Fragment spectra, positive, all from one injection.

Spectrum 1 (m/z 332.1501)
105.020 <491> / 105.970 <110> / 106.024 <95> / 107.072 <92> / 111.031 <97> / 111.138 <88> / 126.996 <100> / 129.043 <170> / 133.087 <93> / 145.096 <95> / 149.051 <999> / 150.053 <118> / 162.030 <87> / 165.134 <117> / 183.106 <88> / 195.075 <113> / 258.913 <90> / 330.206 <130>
Ion formula probably C18H22NO5+. A better scan would help confirm this. Much of the strong signal is not assigned to this ion. It comes off at 5.1 min.

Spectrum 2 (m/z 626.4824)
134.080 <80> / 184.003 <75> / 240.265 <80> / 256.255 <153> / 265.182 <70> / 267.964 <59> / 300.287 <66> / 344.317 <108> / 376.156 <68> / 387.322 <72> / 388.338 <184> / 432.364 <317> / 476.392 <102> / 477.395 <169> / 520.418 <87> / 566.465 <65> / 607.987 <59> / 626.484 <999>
Neutral losses: C2H4O2 to 566.465. Fragments with one fitting formula: 134.080 C5H12NO3+. No confident formula. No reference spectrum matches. It comes off at 5.2 min.

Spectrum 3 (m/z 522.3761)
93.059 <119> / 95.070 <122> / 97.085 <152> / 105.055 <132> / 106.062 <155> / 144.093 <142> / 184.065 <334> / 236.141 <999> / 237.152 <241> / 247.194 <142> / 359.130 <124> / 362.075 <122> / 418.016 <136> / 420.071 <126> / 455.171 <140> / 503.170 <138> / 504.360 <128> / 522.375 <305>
Ion formula probably C30H52NO6+. A better scan would help confirm this. It comes off at 6.4 min.

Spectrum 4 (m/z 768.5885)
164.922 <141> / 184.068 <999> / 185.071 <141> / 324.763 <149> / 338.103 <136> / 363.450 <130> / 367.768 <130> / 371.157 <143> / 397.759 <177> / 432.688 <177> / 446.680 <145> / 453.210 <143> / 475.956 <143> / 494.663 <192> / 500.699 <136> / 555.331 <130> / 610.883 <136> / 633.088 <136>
Ion formula probably C44H83NO7P+. Much of the strong signal is not assigned to this ion. It comes off at 7.2 min.

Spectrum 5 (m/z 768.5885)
86.081 <111> / 184.066 <999> / 185.069 <83> / 200.851 <87> / 220.115 <80> / 231.142 <79> / 256.821 <213> / 316.772 <80> / 355.092 <97> / 432.687 <92> / 444.673 <82> / 449.792 <125> / 486.662 <90> / 490.538 <83> = C34H68N+ / 498.717 <97> / 597.757 <92> / 717.039 <86> / 766.570 <82>
Tentatively the lipid PC 36:2 (C44H84NO8P, [M+H-H2O]+). It comes off at 8.1 min.

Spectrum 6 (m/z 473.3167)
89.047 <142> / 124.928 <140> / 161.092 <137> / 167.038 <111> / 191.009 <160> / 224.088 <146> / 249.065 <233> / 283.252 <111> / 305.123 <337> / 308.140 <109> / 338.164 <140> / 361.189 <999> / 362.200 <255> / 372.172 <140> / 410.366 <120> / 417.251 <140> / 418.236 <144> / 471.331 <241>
Ion formula probably C31H41N2O2+. Much of the strong signal is not assigned to this ion. It comes off at 9.0 min.

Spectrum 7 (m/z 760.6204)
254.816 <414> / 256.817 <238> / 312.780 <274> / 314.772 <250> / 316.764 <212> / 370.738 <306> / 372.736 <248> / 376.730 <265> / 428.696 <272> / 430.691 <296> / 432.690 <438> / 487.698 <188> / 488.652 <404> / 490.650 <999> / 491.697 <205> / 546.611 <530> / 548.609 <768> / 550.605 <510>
Ion formula probably C43H87NO7P+. Much of the strong signal is not assigned to this ion. It comes off at 10.8 min.

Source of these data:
Source: Porites
MS platform: maXis
Study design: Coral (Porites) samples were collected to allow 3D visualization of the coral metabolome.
Material: coral tissue
Title: 3D Coral Metabolomics
